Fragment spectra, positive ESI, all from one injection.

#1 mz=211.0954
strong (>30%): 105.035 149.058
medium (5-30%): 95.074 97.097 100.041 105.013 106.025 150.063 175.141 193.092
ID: The ion is C11H15O4+. This scan alone may not settle the call. Some main peaks are unassigned, so the spectrum may be mixed. It comes off at 271 s.

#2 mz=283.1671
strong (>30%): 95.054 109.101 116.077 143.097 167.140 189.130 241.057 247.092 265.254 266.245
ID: Best ion formula, uncertain: C19H23O2+. This scan alone may not settle the call. Some main peaks are unassigned, so the spectrum may be mixed. It comes off at 264 s.

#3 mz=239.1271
strong (>30%): 163.075 [C10H11O2+ (loss of C3H8O2)]
medium (5-30%): 105.006 105.031 117.090 [C6H13O2+ (loss of C7H6O2)] 125.092 159.113 163.026 164.074 223.136 239.125
ID: Ion C13H19O4+, likely [M+H]+ of C13H18O4; structure open. This scan alone may not settle the call. Confidence 0.93. It comes off at 275 s.
Candidates for C13H18O4 [M+H]+, with the chance of each: 1-(2-hydroxypropoxy)propan-2-yl benzoate, CC(O)COCC(C)OC(=O)c1ccccc1, p=17% | 1-(1-hydroxypropan-2-yloxy)propan-2-yl benzoate, CC(CO)OCC(C)OC(=O)c1ccccc1, p=8% | 2-(2-hydroxypropoxy)propyl benzoate, CC(O)COC(C)COC(=O)c1ccccc1, p=8% | 3-(3-hydroxypropoxy)propyl benzoate, O=C(OCCCOCCCO)c1ccccc1, p=5% | 2-(1-hydroxypropan-2-yloxy)propyl benzoate, CC(CO)OC(C)COC(=O)c1ccccc1, p=4% | other, p=58%

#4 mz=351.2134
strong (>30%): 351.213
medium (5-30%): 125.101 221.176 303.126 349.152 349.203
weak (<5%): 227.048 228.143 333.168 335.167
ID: Best ion formula, uncertain: C20H31O5+. This scan alone may not settle the call. It comes off at 264 s.

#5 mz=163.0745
strong (>30%): 105.034 [C7H5O+ (loss of C3H6O)] 163.077 [C10H11O2+ (precursor)]
medium (5-30%): 101.092 137.063
ID: Ion C10H11O2+, likely [M+H]+ of C10H10O2; structure open. Confidence 0.84. It comes off at 281 s.
Candidates for C10H10O2 [M+H]+, with the chance of each: 1-(7-methoxycyclohepta-1,3,4,6-tetraen-1-yl)ethanone, COC1=CC=C=CC=C1C(C)=O, p=28% | Allyl benzoate, C=CCOC(=O)c1ccccc1, p=12% | Benzoylacetone, CC(=O)CC(=O)c1ccccc1, p=11% | other, p=49%

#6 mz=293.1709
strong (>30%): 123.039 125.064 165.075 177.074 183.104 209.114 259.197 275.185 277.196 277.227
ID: Best ion formula, uncertain: C17H25O4+. This scan alone may not settle the call. Some main peaks are unassigned, so the spectrum may be mixed. It comes off at 280 s.

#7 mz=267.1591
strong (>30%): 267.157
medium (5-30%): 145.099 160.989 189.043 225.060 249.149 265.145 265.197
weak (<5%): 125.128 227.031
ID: Best ion formula, uncertain: C15H23O4+. It comes off at 269 s.

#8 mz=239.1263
strong (>30%): 163.075 [C10H11O2+ (loss of C3H8O2)]
medium (5-30%): 95.090 105.034 [C7H5O+ (loss of C6H14O3)] 109.103 117.091 [C6H13O2+ (loss of C7H6O2)] 126.041 163.041 164.071 223.134
weak (<5%): 224.071
ID: Ion C13H19O4+, likely [M+H]+ of C13H18O4; structure open. This scan alone may not settle the call. Confidence 0.93. It comes off at 269 s.
Candidates for C13H18O4 [M+H]+, with the chance of each: 1-(2-hydroxypropoxy)propan-2-yl benzoate, CC(O)COCC(C)OC(=O)c1ccccc1, p=17% | 1-(1-hydroxypropan-2-yloxy)propan-2-yl benzoate, CC(CO)OCC(C)OC(=O)c1ccccc1, p=8% | 2-(2-hydroxypropoxy)propyl benzoate, CC(O)COC(C)COC(=O)c1ccccc1, p=8% | 3-(3-hydroxypropoxy)propyl benzoate, O=C(OCCCOCCCO)c1ccccc1, p=5% | 2-(1-hydroxypropan-2-yloxy)propyl benzoate, CC(CO)OC(C)COC(=O)c1ccccc1, p=4% | other, p=58%

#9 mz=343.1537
strong (>30%): 163.075 [C10H11O2+ (loss of C10H12O3)]
medium (5-30%): 105.034 [C7H5O+] 164.083
weak (<5%): 154.012 159.108 285.073 291.120 [C16H19O5+ (loss of C4H4)] 307.203 315.120 327.192
ID: [M+H]+ of C20H22O5; best candidate, uncertain: Di(propylene glycol) dibenzoate, CC(COCC(C)OC(=O)c1ccccc1)OC(=O)c1ccccc1. Confidence 0.58. It comes off at 270 s.
Candidates for C20H22O5 [M+H]+, with the chance of each: Di(propylene glycol) dibenzoate, CC(COCC(C)OC(=O)c1ccccc1)OC(=O)c1ccccc1, p=58% | 2-(2-benzoyloxypropoxy)propyl benzoate, CC(COC(=O)c1ccccc1)OCC(C)OC(=O)c1ccccc1, p=11% | 3-(3-benzoyloxypropoxy)propyl benzoate, O=C(OCCCOCCCOC(=O)c1ccccc1)c1ccccc1, p=10% | 2-(1-benzoyloxypropan-2-yloxy)propyl benzoate, CC(COC(=O)c1ccccc1)OC(C)COC(=O)c1ccccc1, p=9% | other, p=12%

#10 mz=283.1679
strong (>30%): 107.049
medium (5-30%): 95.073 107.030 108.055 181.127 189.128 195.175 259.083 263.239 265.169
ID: The ion is C19H23O2+. This scan alone may not settle the call. It comes off at 262 s.

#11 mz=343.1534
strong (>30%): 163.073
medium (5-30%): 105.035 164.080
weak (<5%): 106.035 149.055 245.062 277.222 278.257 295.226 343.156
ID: The ion is C20H23O5+. This scan alone may not settle the call. Some main peaks are unassigned, so the spectrum may be mixed. It comes off at 272 s.

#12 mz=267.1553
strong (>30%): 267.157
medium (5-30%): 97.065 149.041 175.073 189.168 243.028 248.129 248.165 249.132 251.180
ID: Best ion formula, uncertain: C15H23O4+. This scan alone may not settle the call. It comes off at 280 s.

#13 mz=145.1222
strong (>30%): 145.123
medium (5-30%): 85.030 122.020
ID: Best ion formula, uncertain: C8H17O2+. This scan alone may not settle the call. It comes off at 263 s.

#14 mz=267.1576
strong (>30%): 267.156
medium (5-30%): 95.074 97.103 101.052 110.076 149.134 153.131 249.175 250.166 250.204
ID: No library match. No confident formula. Small ions: 97.103 C7H13+. It comes off at 279 s.

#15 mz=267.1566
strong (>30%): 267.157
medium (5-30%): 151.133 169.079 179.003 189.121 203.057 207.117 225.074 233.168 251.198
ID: Best ion formula, uncertain: C15H23O4+. This scan alone may not settle the call. It comes off at 266 s.

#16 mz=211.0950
strong (>30%): 149.060 [C9H9O2+ from *CCOC(=O)c1ccccc1] 193.123
medium (5-30%): 95.088 105.033 [C7H5O+ benzoyl] 111.046 124.051 133.085 150.064 163.078 193.154
ID: Likely 2-(2-Hydroxyethoxy)ethyl benzoate, O=C(OCCOCCO)c1ccccc1 (C11H14O4, [M+H]+). Likely class: Benzene and substituted derivatives. This scan alone may not settle the call. Confidence 0.71. It comes off at 262 s.
Candidates for C11H14O4 [M+H]+, with the chance of each: 2-(2-Hydroxyethoxy)ethyl benzoate, O=C(OCCOCCO)c1ccccc1, p=71% | other, p=29%

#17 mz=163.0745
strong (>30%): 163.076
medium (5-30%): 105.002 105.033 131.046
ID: The ion is C10H11O2+. May be an in-source fragment. It comes off at 274 s.

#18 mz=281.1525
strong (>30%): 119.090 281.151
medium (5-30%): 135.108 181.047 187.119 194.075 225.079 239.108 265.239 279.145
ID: Best ion formula, uncertain: C19H21O2+. This scan alone may not settle the call. Some main peaks are unassigned, so the spectrum may be mixed. It comes off at 275 s.

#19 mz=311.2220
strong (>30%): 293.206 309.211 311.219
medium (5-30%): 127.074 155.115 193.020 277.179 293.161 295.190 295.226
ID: Best ion formula, uncertain: C18H31O4+. This scan alone may not settle the call. Some main peaks are unassigned, so the spectrum may be mixed. It comes off at 266 s.

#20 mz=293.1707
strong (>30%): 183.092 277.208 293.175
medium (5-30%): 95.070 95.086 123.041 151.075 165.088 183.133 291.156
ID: Best ion formula, uncertain: C17H25O4+. This scan alone may not settle the call. It comes off at 266 s.

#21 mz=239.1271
strong (>30%): 163.074 [C10H11O2+ (loss of C3H8O2)]
medium (5-30%): 95.085 [C7H11+ (loss of C6H8O4)] 105.037 106.040 117.097 125.094 163.050 164.078 197.155 200.983
ID: Ion C13H19O4+, likely [M+H]+ of C13H18O4; structure open. Likely class: Benzene and substituted derivatives. This scan alone may not settle the call. Confidence 0.93. It comes off at 276 s.
Candidates for C13H18O4 [M+H]+, with the chance of each: 1-(2-hydroxypropoxy)propan-2-yl benzoate, CC(O)COCC(C)OC(=O)c1ccccc1, p=30% | 3-(3-hydroxypropoxy)propyl benzoate, O=C(OCCCOCCCO)c1ccccc1, p=11% | 2-(2-hydroxypropoxy)propyl benzoate, CC(O)COC(C)COC(=O)c1ccccc1, p=5% | 1-(1-hydroxypropan-2-yloxy)propan-2-yl benzoate, CC(CO)OCC(C)OC(=O)c1ccccc1, p=5% | 2-(1-hydroxypropan-2-yloxy)propyl benzoate, CC(CO)OC(C)COC(=O)c1ccccc1, p=3% | other, p=46%

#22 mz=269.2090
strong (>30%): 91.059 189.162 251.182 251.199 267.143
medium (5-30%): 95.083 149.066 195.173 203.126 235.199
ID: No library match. No confident formula. Neutral losses: H2O to 251.199. It comes off at 275 s.

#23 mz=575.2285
strong (>30%): 261.108 [C13H18NaO4+] 337.104 338.114 365.133 [C20H22NaO5+]
medium (5-30%): 233.077 [C11H14NaO4+] 262.116 337.046 365.088 366.141 573.311
ID: Ion C31H36NaO9+, likely [M+Na]+ of C31H36O9; structure open. This scan alone may not settle the call. Confidence 0.74. It comes off at 275 s.

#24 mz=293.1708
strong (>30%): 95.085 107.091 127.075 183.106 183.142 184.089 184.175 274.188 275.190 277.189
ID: Best ion formula, uncertain: C17H25O4+. This scan alone may not settle the call. Some main peaks are unassigned, so the spectrum may be mixed. It comes off at 271 s.

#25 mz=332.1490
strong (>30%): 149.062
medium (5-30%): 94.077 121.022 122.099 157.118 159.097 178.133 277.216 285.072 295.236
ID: The ion is C18H22NO5+. This scan alone may not settle the call. Some main peaks are unassigned, so the spectrum may be mixed. It comes off at 262 s.

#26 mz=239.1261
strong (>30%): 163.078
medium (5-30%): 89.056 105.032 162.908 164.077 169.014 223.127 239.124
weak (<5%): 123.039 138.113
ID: The ion is C13H19O4+. This scan alone may not settle the call. Some main peaks are unassigned, so the spectrum may be mixed. It comes off at 267 s.

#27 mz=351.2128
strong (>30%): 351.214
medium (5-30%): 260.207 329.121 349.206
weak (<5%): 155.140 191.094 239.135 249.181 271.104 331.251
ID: Best ion formula, uncertain: C20H31O5+. This scan alone may not settle the call. It comes off at 267 s.

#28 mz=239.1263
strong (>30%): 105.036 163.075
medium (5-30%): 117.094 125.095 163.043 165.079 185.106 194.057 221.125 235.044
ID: The ion is C13H19O4+. This scan alone may not settle the call. It comes off at 273 s.

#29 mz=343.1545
strong (>30%): 163.074 [C10H11O2+ (loss of C10H12O3)]
medium (5-30%): 105.034 [C7H5O+] 163.020 164.062 164.083 325.154 341.184
weak (<5%): 151.118 193.108 195.132
ID: [M+H]+ of C20H22O5; best candidate, uncertain: Di(propylene glycol) dibenzoate, CC(COCC(C)OC(=O)c1ccccc1)OC(=O)c1ccccc1. Confidence 0.57. It comes off at 269 s.
Candidates for C20H22O5 [M+H]+, with the chance of each: Di(propylene glycol) dibenzoate, CC(COCC(C)OC(=O)c1ccccc1)OC(=O)c1ccccc1, p=57% | 2-(2-benzoyloxypropoxy)propyl benzoate, CC(COC(=O)c1ccccc1)OCC(C)OC(=O)c1ccccc1, p=11% | 3-(3-benzoyloxypropoxy)propyl benzoate, O=C(OCCCOCCCOC(=O)c1ccccc1)c1ccccc1, p=10% | 2-(1-benzoyloxypropan-2-yloxy)propyl benzoate, CC(COC(=O)c1ccccc1)OC(C)COC(=O)c1ccccc1, p=9% | other, p=13%

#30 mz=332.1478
strong (>30%): 149.061 [C9H9O2+ (loss of C9H13NO3)]
medium (5-30%): 93.069 [C7H9+] 129.050 150.055 [C8H8NO2+ (loss of C10H14O3)] 151.072 167.111 197.124 210.112 [C11H16NO3+ (loss of C7H6O2)] 295.222 297.246
ID: Best ion formula, uncertain: C18H22NO5+. Confidence 0.60. It comes off at 278 s.

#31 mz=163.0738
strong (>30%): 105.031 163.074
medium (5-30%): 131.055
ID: The ion is C10H11O2+. This scan alone may not settle the call. It comes off at 273 s.

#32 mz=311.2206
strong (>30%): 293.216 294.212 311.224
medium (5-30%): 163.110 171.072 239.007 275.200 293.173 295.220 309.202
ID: The ion is C18H31O4+. This scan alone may not settle the call. Some main peaks are unassigned, so the spectrum may be mixed. It comes off at 263 s.

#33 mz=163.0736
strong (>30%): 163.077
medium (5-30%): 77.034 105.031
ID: The ion is C10H11O2+. This scan alone may not settle the call. It comes off at 276 s.

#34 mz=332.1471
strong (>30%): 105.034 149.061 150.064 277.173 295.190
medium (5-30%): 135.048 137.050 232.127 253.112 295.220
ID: The ion is C18H22NO5+. This scan alone may not settle the call. Some main peaks are unassigned, so the spectrum may be mixed. It comes off at 269 s.

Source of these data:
Sample origin: Homo sapiens
Instrument: maXis
Preparation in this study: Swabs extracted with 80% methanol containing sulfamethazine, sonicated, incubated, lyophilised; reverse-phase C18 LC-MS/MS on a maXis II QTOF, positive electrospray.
Material: skin swab
Extract: 80% methanol
Treatment: decomposition of donor body outdoors
Method: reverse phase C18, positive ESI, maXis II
Clinical group: deceased
Dataset: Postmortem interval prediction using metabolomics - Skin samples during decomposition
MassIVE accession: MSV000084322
